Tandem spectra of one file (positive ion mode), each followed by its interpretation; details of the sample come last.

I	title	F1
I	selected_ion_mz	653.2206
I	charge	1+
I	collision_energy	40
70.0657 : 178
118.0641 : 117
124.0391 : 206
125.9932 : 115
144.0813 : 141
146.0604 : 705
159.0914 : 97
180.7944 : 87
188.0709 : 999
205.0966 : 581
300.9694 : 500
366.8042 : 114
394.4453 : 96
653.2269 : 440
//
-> By mass alone: 159.0914 C10H11N2+, 144.0813 C10H10N+, 70.0657 C4H8N+. Commonly read as 70.0657 (proline immonium), though other structures fit. RT = 316 s

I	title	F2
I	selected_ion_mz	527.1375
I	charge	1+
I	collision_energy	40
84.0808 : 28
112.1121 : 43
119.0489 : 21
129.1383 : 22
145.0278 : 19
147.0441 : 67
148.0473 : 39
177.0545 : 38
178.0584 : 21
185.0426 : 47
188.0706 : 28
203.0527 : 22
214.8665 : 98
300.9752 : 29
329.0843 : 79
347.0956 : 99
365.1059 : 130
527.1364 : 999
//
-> By mass alone: 129.1383 C7H17N2+, 112.1121 C7H14N+, 84.0808 C5H10N+. Commonly read as 84.0808 (lysine or pipecolate immonium), though other structures fit. RT = 316 s

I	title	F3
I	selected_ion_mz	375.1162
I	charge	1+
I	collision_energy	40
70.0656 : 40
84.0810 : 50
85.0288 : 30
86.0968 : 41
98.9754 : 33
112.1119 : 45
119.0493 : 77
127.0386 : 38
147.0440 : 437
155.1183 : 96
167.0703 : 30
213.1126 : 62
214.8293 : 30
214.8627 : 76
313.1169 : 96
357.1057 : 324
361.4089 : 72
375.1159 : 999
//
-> Best ion formula, uncertain: C16H20N2NaO7+. RT = 316 s.
Peak assignments: 70.0656 C4H8N+; 84.0810 C5H10N+; 85.0288 C4H5O2+; 86.0968 C5H12N+; 112.1119 C7H14N+; 119.0493 C8H7O+; 127.0386 C6H7O3+; 147.0440 C9H7O2+; 155.1183 C8H15N2O+; 167.0703 C9H11O3+; 213.1126 C11H17O4+ (loss of C5H3N2NaO3); 313.1169 C15H18N2NaO4+ (loss of CH2O3); 357.1057 C16H18N2NaO6+ (loss of H2O); 375.1159 C16H20N2NaO7+ (precursor)

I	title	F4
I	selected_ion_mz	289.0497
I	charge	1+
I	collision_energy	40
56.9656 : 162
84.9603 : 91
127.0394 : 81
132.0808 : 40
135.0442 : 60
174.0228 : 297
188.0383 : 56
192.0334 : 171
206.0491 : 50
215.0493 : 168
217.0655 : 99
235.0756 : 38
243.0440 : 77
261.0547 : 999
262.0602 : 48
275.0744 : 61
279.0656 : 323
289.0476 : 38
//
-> Neutral losses: CO to 261.0547, C2H2O3 to 215.0493. By mass alone: 127.0394 C6H7O3+. RT = 316 s

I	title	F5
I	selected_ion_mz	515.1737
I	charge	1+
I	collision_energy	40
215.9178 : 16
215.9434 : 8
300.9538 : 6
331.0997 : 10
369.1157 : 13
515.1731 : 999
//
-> Best ion formula, uncertain: C21H32NaO13+. RT = 315 s

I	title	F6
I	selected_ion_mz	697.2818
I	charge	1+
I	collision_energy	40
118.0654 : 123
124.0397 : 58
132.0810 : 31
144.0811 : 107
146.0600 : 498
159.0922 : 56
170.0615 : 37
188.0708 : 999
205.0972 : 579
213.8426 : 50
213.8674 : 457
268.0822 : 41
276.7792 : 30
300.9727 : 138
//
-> By mass alone: 159.0922 C10H11N2+, 144.0811 C10H10N+, 124.0397 C6H6NO2+, 118.0654 C8H8N+. RT = 315 s

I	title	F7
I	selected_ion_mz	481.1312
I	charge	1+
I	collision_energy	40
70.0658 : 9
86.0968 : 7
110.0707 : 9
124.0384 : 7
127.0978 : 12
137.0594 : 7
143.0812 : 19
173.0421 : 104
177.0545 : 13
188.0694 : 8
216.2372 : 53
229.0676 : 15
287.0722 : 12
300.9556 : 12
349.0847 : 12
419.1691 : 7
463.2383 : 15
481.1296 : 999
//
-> By mass alone: 143.0812 C6H11N2O2+, 127.0978 C5H11N4+, 86.0968 C5H12N+, 70.0658 C4H8N+. RT = 315 s

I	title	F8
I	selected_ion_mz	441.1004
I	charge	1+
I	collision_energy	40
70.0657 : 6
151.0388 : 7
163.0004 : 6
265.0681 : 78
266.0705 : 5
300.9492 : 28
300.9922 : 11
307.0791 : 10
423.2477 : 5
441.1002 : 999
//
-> C17H22NaO12+; most likely C17H22O12 as [M+Na]+. No structure assigned. RT = 316 s.
Peak assignments: 151.0388 C8H7O3+; 163.0004 C6H4NaO4+; 265.0681 C11H14NaO6+ (loss of C6H8O6); 307.0791 C13H16NaO7+ (loss of C4H6O5); 441.1002 C17H22NaO12+ (precursor)

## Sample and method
Source: Triticum aestivum
Acquired on: Thermo Q Exactive HF-X Orbitrap
Method: positive polarity, C18
Extract: 80% methanol
Material: grain
Strain: Zhengmai 7698
Sample: sample source: wheat grains; chromatography: Reversed phase; Thermo Hypersil GOLD C18 (100 x 2.1mm, 1.9um)
Project: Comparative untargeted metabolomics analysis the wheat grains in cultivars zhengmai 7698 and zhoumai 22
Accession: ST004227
